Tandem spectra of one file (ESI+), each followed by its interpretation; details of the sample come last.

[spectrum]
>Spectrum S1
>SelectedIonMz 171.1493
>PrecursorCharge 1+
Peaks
55.0549 (9.48%) <C4H7+ (C5H12N2O lost)>
57.0707 (1.85%)
72.0450 (87.11%) <C3H6NO+ (C6H13N lost)>
73.0473 (6.15%)
83.0861 (27.20%) <C6H11+ (C3H8N2O lost)>
89.0715 (100.00%) <C3H9N2O+ (C6H10 lost)>
91.0576 (9.00%)
114.0740 (2.64%)
130.0685 (8.97%)
171.1493 (79.64%) <C9H19N2O+ precursor>
Annotation: C9H19N2O+; most likely C9H18N2O as [M+H]+. No structure assigned. Estimated probability 0.89. RT = 15.2 min.
Possible structures for C9H18N2O [M+H]+ (probability): 3-Cyclohexyl-1,1-dimethylurea, CN(C)C(=O)NC1CCCCC1 0.14; none of these 0.86

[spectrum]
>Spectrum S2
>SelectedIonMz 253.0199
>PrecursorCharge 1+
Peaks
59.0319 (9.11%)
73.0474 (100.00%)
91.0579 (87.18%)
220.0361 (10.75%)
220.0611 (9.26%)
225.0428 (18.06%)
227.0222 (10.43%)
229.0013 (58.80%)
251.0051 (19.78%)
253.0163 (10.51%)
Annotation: Reads as iron adduct ion (FeC7H17O4S+). Estimated probability 0.92. RT = 15.2 min

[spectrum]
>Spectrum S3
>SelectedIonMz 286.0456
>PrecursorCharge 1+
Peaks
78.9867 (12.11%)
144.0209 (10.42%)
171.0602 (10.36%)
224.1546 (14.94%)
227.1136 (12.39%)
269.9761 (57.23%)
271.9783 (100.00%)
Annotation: Reads as inorganic or metal-containing ion. Estimated probability 0.80. RT = 15.2 min

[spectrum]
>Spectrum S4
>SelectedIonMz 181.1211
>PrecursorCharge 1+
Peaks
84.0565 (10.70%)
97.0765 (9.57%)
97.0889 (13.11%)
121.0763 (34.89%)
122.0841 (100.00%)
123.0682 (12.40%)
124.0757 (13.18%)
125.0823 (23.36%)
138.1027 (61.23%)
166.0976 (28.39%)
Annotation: Small ions: 166.0976 C8H12N3O+, 138.1027 C7H12N3+, 125.0823 C5H9N4+, 124.0757 C7H10NO+, 121.0763 C7H9N2+. RT = 15.2 min

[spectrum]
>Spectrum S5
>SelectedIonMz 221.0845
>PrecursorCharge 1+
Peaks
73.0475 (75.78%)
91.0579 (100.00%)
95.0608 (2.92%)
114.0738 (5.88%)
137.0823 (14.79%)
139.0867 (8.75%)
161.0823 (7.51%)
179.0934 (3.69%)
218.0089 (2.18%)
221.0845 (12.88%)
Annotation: Reads as metal adduct ion. Estimated probability 0.97. RT = 15.3 min

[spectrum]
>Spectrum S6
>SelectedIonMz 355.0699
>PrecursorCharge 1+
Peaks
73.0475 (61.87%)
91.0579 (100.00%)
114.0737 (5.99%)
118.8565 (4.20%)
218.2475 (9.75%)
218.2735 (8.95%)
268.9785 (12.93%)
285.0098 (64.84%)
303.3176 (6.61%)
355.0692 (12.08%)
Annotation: Reads as siloxane background ion. Estimated probability 0.95. RT = 15.3 min

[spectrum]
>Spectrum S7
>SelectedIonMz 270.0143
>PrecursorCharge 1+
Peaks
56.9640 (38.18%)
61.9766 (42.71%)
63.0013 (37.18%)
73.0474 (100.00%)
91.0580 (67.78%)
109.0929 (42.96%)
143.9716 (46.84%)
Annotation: Reads as siloxane background ion. A better scan would help confirm this. Estimated probability 0.93. RT = 15.3 min

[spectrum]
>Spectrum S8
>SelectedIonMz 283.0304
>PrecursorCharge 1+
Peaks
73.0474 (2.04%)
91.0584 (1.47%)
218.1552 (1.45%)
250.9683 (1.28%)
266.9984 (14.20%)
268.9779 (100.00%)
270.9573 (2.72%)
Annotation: Reads as inorganic or metal-containing ion. Estimated probability 0.80. RT = 15.3 min

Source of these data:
Source given for the study: environmental samples
MS platform: Q Exactive HF
Preparation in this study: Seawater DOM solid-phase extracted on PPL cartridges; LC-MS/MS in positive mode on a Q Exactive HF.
Setting: incubation experiment E3
Method: LC-MS/MS positive mode, Q Exactive HF
Material: seawater dissolved organic matter
Extract: PPL solid-phase extraction
Study: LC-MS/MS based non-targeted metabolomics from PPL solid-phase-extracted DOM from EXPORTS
